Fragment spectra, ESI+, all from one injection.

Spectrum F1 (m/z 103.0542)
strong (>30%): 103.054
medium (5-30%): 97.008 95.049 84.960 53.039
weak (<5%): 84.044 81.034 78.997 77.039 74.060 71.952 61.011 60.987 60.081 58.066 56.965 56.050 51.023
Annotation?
Ion formula C8H7+; adduct and structure open. This ion alone may not settle the call. Retention time: 30 s.

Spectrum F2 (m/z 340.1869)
strong (>30%): 340.187 [C16H26N3O5+ (precursor)] 84.081 [C5H10N+] 70.065 [C4H8N+]
medium (5-30%): 295.163 294.181 [C15H24N3O3+] 277.155 [C15H21N2O3+] 211.108 [C10H15N2O3+] 130.086 [C6H12NO2+] 122.071 [C6H8N3+] 116.070 [C5H10NO2+] 110.071 [C5H8N3+] 100.076 [C5H10NO+] 86.096 [C5H12N+]
weak (<5%): 252.171 156.077 [C6H10N3O2+] 136.075 [C8H10NO+] 101.060 [C5H9O2+] 82.065 [C5H8N+]
Annotation?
Tentative composition C16H26N3O5+. Retention time: 31 s.

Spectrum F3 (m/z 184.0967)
strong (>30%): 184.096 [C9H14NO3+ (precursor)] 166.050 86.096 [C5H12N+]
medium (5-30%): 166.098 166.086 [C9H12NO2+] 148.039 139.086 138.091 [C8H12NO+] 138.055 [C7H8NO2+] 126.054 [C6H8NO2+] 124.076 [C7H10NO+] 114.055 [C5H8NO2+] 95.049 [C6H7O+] 84.081 [C5H10N+] 84.044 [C4H6NO+] 72.081 [C4H10N+] 70.065 [C4H8N+]
weak (<5%): 110.060 [C6H8NO+]
Identity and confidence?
Ion formula C9H14NO3+; adduct and structure open. May be an in-source fragment. Retention time: 31 s.

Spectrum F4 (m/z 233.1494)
strong (>30%): 86.096 [C5H12N+] 74.060 [C3H8NO+]
medium (5-30%): 233.149 [C10H21N2O4+ (precursor)] 215.139 [C10H19N2O3+] 187.144 [C9H19N2O2+] 132.102 [C6H14NO2+] 132.011 101.071 [C4H9N2O+] 84.081 [C5H10N+] 56.050 [C3H6N+]
weak (<5%): 188.071 187.087 169.134 142.123 84.045 [C4H6NO+] 72.081 70.065 58.065
Identity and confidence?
C10H21N2O4+; most likely C10H20N2O4 as [M+H]+. No structure assigned. Likely class: Carboxylic acids and derivatives. Retention time: 32 s.
Structure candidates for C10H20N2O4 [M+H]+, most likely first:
Threonylleucine, CC(C)CC(NC(=O)C(N)C(C)O)C(=O)O, p=30%
Thr-Ile, CCC(C)C(NC(=O)C(N)C(C)O)C(=O)O, p=10%
not listed, p=60%

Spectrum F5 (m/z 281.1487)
strong (>30%): 281.149 [C14H21N2O4+ (precursor)] 123.079 84.081 [C5H10N+] 72.081 [C4H10N+]
medium (5-30%): 264.123 [C14H18NO4+] 182.118 [C10H16NO2+] 181.097 [C9H13N2O2+] 165.077 163.087 [C9H11N2O+] 146.060 [C9H8NO+] 136.075 [C8H10NO+] 122.071 120.081 [C8H10N+] 110.071 101.059 [C5H9O2+] 100.076 [C5H10NO+] 70.065 [C4H8N+] 55.055 [C4H7+]
Best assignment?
Tentative composition C14H21N2O4+. Retention time: 32 s.
Structure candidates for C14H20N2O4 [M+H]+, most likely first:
2-(5-aminopentanoylamino)-3-(4-hydroxyphenyl)propanoic acid, NCCCCC(=O)NC(Cc1ccc(O)cc1)C(=O)O, p=21%
Val-Tyr, CC(C)C(N)C(=O)NC(Cc1ccc(O)cc1)C(=O)O, p=15%
not listed, p=64%

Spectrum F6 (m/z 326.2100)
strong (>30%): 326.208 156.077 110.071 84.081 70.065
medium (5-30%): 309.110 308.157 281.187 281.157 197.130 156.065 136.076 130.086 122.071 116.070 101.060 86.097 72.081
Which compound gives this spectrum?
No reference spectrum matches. Candidate ion formulas, none certain: C13H32N3O4S+ 0.21. By mass alone: 136.076 C8H10NO+, 130.086 C6H12NO2+, 122.071 C6H8N3+, 116.070 C5H10NO2+, 110.071 C5H8N3+, 101.060 C5H9O2+, 86.097 C5H12N+, 84.081 C5H10N+, 72.081 C4H10N+, 70.065 C4H8N+. Possible markers: 110.071 (histidine immonium), 86.097 (leucine or isoleucine immonium), 84.081 (lysine or pipecolate immonium). Retention time: 33 s.

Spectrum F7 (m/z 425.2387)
strong (>30%): 425.239 [C20H33N4O6+ (precursor)] 84.081 [C5H10N+]
medium (5-30%): 380.220 362.209 192.101 [C11H14NO2+] 191.118 [C11H15N2O+] 130.086 [C6H12NO2+] 110.071 [C5H8N3+] 86.097 [C5H12N+] 70.066 [C4H8N+]
weak (<5%): 364.419 116.071 [C5H10NO2+] 99.970 72.081 [C4H10N+]
What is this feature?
C20H33N4O6+; most likely C10H16N2O3 as [2M+H]+. No structure assigned. This ion alone may not settle the call. Retention time: 33 s.

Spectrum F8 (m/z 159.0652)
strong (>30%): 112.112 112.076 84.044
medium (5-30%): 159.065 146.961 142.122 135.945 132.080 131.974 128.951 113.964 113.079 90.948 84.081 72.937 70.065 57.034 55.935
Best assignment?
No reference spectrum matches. No confident formula. By mass alone: 84.044 C4H6NO+, 57.034 C3H5O+. Possible markers: 84.044 (glutamate or glutamine fragment). Retention time: 33 s.

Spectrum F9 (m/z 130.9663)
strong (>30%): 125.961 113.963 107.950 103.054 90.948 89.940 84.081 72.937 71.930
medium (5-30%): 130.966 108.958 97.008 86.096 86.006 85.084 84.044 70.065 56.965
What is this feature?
Reads as inorganic or metal-containing ion. Retention time: 34 s.

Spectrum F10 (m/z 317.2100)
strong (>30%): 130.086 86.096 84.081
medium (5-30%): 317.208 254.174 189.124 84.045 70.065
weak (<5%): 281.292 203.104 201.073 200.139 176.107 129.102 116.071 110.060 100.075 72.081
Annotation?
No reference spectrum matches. No confident formula. By mass alone: 86.096 C5H12N+, 84.081 C5H10N+, 84.045 C4H6NO+, 70.065 C4H8N+. Possible markers: 86.096 (leucine or isoleucine immonium), 84.081 (lysine or pipecolate immonium), 70.065 (proline immonium). Retention time: 34 s.

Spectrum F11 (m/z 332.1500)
strong (>30%): 332.149 [C18H22NO5+ (precursor)] 86.096 [C5H12N+] 84.081 [C5H10N+]
medium (5-30%): 271.122 232.096 [C13H14NO3+] 215.137 197.128 182.080 144.144 130.086 [C6H12NO2+] 116.071 [C5H10NO2+] 84.044 [C4H6NO+] 83.049 [C5H7O+] 72.081 [C4H10N+] 70.065 [C4H8N+]
weak (<5%): 272.127 [C16H18NO3+] 101.060 [C5H9O2+] 87.044 [C4H7O2+]
Annotation?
Tentative composition C18H22NO5+. Retention time: 35 s.

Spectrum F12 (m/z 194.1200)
strong (>30%): 194.117 [C11H16NO2+ (precursor)] 135.044 [C8H7O2+]
medium (5-30%): 58.066 [C3H8N+]
weak (<5%): 176.106 153.054 149.071 148.075 138.066 136.047 133.028 125.059 123.044 120.043 107.049 [C7H7O+] 91.054 89.060 84.081 70.065
What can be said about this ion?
C11H16NO2+; most likely C11H15NO2 as [M+H]+. No structure assigned. Retention time: 36 s.
Structure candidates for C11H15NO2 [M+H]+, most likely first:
Butyl 4-aminobenzoate, CCCCOC(=O)c1ccc(N)cc1, p=19%
pentyl pyridine-4-carboxylate, CCCCCOC(=O)c1ccncc1, p=4%
not listed, p=77%

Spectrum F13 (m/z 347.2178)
strong (>30%): 347.215 [C16H31N2O6+ (precursor)] 287.195 [C14H27N2O4+] 130.086 [C6H12NO2+] 84.081 [C5H10N+]
medium (5-30%): 222.170 [C10H24NO4+] 218.139 [C10H20NO4+] 216.098 136.075 [C8H10NO+] 105.066 [C3H9N2O2+] 86.096 [C5H12N+] 72.081 [C4H10N+] 70.065 [C4H8N+] 60.045 [C2H6NO+]
weak (<5%): 158.118 [C8H16NO2+] 104.080 60.056
Which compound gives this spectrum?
C16H31N2O6+; most likely C16H30N2O6 as [M+H]+. No structure assigned. Likely class: Carboxylic acids and derivatives. Retention time: 37 s.

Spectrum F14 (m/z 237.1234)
strong (>30%): 237.122 [C12H17N2O3+ (precursor)] 220.133 120.081 [C8H10N+] 107.049 [C7H7O+] 72.081 [C4H10N+]
medium (5-30%): 220.097 [C12H14NO3+] 192.102 [C11H14NO2+] 192.064 177.102 [C10H13N2O+] 149.060 [C9H9O2+] 140.032 124.040 [C6H6NO2+] 123.055 [C6H7N2O+] 84.080 [C5H10N+] 70.065 [C4H8N+] 58.066 [C3H8N+]
weak (<5%): 175.095 109.076 [C6H9N2+]
Identity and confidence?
C12H17N2O3+; most likely C12H16N2O3 as [M+H]+. No structure assigned. Retention time: 37 s.

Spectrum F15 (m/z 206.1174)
strong (>30%): 206.117 [C12H16NO2+ (precursor)] 107.049 [C7H7O+]
medium (5-30%): 149.060 [C9H9O2+] 100.076 [C5H10NO+]
weak (<5%): 188.070 178.086 161.108 161.096 161.059 160.076 146.060 138.940 121.065 120.081 108.052 84.081 76.076 58.066
What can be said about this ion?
C12H16NO2+; most likely C12H15NO2 as [M+H]+. No structure assigned. Retention time: 38 s.
Structure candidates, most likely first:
N-cyclopropyl-3-(4-hydroxyphenyl)propanamide, O=C(CCc1ccc(O)cc1)NC1CC1 as [M+H]+, p=43%
O=C(CCc1ccc(O)cc1)NCCCO as [M+H-H2O]+ (in silico), p=3%
not listed, p=54%

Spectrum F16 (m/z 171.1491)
strong (>30%): 171.149 [C9H19N2O+ (precursor)] 148.977 89.071 [C3H9N2O+] 86.096 [C5H12N+] 72.045 [C3H6NO+]
medium (5-30%): 143.118 [C7H15N2O+] 130.966 129.102 [C6H13N2O+] 125.961 124.076 116.049 107.951 89.940 86.060 [C4H8NO+] 84.081 [C5H10N+] 83.086 [C6H11+] 70.065 [C4H8N+] 55.055 [C4H7+]
Identity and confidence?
[M+H]+ of C9H18N2O; best candidate, uncertain: 3-Cyclohexyl-1,1-dimethylurea, CN(C)C(=O)NC1CCCCC1. Retention time: 38 s.
Structure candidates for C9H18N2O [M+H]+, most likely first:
3-Cyclohexyl-1,1-dimethylurea, CN(C)C(=O)NC1CCCCC1, p=55%
not listed, p=45%

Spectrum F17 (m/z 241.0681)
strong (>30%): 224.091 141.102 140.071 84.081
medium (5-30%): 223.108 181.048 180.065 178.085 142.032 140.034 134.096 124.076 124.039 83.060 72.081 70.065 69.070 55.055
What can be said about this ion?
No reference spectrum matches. No confident formula. Mass differences fit C2H4O2 to 181.048. By mass alone: 83.060 C4H7N2+, 70.065 C4H8N+, 69.070 C5H9+, 55.055 C4H7+. Possible markers: 70.065 (proline immonium). Retention time: 38 s.

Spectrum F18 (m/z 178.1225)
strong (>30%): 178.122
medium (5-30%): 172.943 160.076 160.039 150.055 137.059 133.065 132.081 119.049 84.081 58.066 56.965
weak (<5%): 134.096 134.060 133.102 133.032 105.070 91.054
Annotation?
Ion formula C11H16NO+; adduct and structure open. A better scan would help confirm this. Retention time: 38 s.

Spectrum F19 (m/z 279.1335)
strong (>30%): 279.134 [C14H19N2O4+ (precursor)] 136.075 [C8H10NO+] 116.070 [C5H10NO2+]
medium (5-30%): 265.335 261.124 [C14H17N2O3+] 233.128 [C13H17N2O2+] 130.086 [C6H12NO2+] 84.081 [C5H10N+] 72.081 [C4H10N+] 70.065 [C4H8N+]
weak (<5%): 234.162 193.100 170.026 152.071 [C8H10NO2+] 110.071 56.081 56.050 [C3H6N+]
Which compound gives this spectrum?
Likely tyrosyl-proline, NC(Cc1ccc(O)cc1)C(=O)N1CCCC1C(=O)O or a close isomer (C14H18N2O4, [M+H]+). Likely class: Carboxylic acids and derivatives. Retention time: 39 s.
Structure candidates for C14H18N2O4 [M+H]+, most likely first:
tyrosyl-proline, NC(Cc1ccc(O)cc1)C(=O)N1CCCC1C(=O)O, p=74%
not listed, p=26%

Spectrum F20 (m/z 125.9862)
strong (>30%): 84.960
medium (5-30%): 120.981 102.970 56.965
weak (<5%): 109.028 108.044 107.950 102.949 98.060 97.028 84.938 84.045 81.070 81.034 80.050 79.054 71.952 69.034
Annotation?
Probably not a sample metabolite as such: calcium adduct ion, CaC3H4NO2+. Retention time: 39 s.

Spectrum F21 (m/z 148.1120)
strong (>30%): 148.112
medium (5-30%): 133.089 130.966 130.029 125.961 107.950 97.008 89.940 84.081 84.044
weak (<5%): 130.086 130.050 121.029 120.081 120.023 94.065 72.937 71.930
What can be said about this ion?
Ion formula C10H14N+; adduct and structure open. May be an in-source fragment. Retention time: 39 s.

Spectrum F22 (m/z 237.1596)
strong (>30%): 237.159 [C13H21N2O2+ (precursor)] 220.133 [C13H18NO2+] 177.102 [C10H13N2O+] 120.081 [C8H10N+] 107.049 [C7H7O+] 72.081 [C4H10N+]
medium (5-30%): 192.102 [C11H14NO2+] 192.077 174.091 [C11H12NO+] 149.059 [C9H9O2+] 123.055 [C6H7N2O+] 101.060 [C5H9O2+] 84.081 [C5H10N+] 70.065 [C4H8N+] 58.065 [C3H8N+]
weak (<5%): 192.062 150.055 [C8H8NO2+] 56.050 [C3H6N+]
Best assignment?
[M+H]+ of C13H20N2O2; best candidate, uncertain: N-(4-aminobutyl)-3-(4-hydroxyphenyl)propanimidic acid, NCCCCNC(=O)CCc1ccc(O)cc1. Retention time: 39 s.
Structure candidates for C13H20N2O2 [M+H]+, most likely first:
N-(4-aminobutyl)-3-(4-hydroxyphenyl)propanimidic acid, NCCCCNC(=O)CCc1ccc(O)cc1, p=61%
N-(4-aminobutyl)-3-(2-hydroxyphenyl)propanamide, NCCCCNC(=O)CCc1ccccc1O, p=4%
not listed, p=35%

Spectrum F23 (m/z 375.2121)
strong (>30%): 375.212 [C17H31N2O7+ (precursor)] 203.102 [C8H15N2O4+] 130.086 [C6H12NO2+] 128.070 [C6H10NO2+] 84.081 [C5H10N+]
medium (5-30%): 142.086 [C7H12NO2+] 138.054 [C7H8NO2+] 98.096 [C6H12N+] 86.097 [C5H12N+] 82.065 [C5H8N+] 70.065 [C4H8N+]
weak (<5%): 352.786 324.775 147.113 [C6H15N2O2+] 140.822 129.102 [C6H13N2O+] 84.045 72.081 [C4H10N+]
Which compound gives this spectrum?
Tentative composition C17H31N2O7+. This ion alone may not settle the call. Retention time: 39 s.

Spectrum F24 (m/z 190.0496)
strong (>30%): 190.050 [C10H8NO3+ (precursor)] 162.055 [C9H8NO2+] 130.123
medium (5-30%): 144.044 [C9H6NO+] 116.049 [C8H6N+] 86.096 84.081
weak (<5%): 172.039 163.087 163.058 148.038 143.117 134.060 133.064 132.102 76.943 72.081
What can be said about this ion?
[M+H]+ of C10H7NO3; best candidate, uncertain: Kynurenic acid, O=C(O)c1cc(=O)c2ccccc2[nH]1. Likely class: Quinolines and derivatives. Retention time: 40 s.
Structure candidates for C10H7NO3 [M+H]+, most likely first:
Kynurenic acid, O=C(O)c1cc(=O)c2ccccc2[nH]1, p=67%
8-hydroxy-2-quinolinecarboxylic acid, O=C(O)c1ccc2cccc(O)c2n1, p=5%
3-Hydroxyquinoline-2-carboxylic acid, O=C(O)c1nc2ccccc2cc1O, p=3%
not listed, p=25%

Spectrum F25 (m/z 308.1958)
strong (>30%): 308.196 [C16H26N3O3+ (precursor)]
medium (5-30%): 266.188 264.206 [C15H26N3O+] 152.071 [C8H10NO2+] 137.107 [C8H13N2+] 130.086 [C6H12NO2+] 86.096 [C5H12N+] 84.081 [C5H10N+]
weak (<5%): 216.000 148.096 [C6H14NO3+] 134.136 121.842 70.065 [C4H8N+]
Best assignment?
Tentative composition C16H26N3O3+. Retention time: 41 s.

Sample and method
Species: Mus musculus
MS platform: Q Exactive
Run details: strain: C57BL/6N; latitude and longitude as deposited: 42.06 N, 87.67 W; method: C18 reverse phase, positive mode, Q Exactive; material: stool; extract: methanol-water (1:1); treatment: MV; time: surgery; sleep: sleep deprivation
Title: ONR Primary - Stool
